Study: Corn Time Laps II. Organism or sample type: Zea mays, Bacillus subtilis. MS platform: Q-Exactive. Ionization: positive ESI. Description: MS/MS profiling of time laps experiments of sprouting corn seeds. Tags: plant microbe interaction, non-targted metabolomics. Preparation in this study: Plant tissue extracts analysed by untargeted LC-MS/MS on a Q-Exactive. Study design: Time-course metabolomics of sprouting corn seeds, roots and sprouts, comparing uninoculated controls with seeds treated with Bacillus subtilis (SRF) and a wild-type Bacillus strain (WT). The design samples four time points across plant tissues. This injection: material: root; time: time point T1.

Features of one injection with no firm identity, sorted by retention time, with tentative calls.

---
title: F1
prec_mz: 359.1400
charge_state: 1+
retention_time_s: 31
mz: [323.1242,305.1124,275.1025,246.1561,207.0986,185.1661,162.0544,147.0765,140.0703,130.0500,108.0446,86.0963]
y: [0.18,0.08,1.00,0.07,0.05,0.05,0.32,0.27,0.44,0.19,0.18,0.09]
By mass alone: 147.0765 C5H11N2O3+, 130.0500 C5H8NO3+, 108.0446 C6H6NO+, 86.0963 C5H12N+. No formula scored well. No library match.

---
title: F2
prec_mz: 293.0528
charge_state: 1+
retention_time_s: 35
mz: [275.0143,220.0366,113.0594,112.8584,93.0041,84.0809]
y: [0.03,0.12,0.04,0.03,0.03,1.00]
By mass alone: 84.0809 C5H10N+. Possible markers: 84.0809 (lysine or pipecolate immonium). Tentative formulas, best first: C9H14N2O7P+ 0.23. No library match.

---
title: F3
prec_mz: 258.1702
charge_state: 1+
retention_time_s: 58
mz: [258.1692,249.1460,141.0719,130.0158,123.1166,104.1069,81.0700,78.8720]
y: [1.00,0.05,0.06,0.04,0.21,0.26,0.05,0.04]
By mass alone: 123.1166 C9H15+, 104.1069 C5H14NO+, 81.0700 C6H9+. Possible markers: 104.1069 (choline). Tentative formulas, best first: C13H24NO4+ 0.41. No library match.
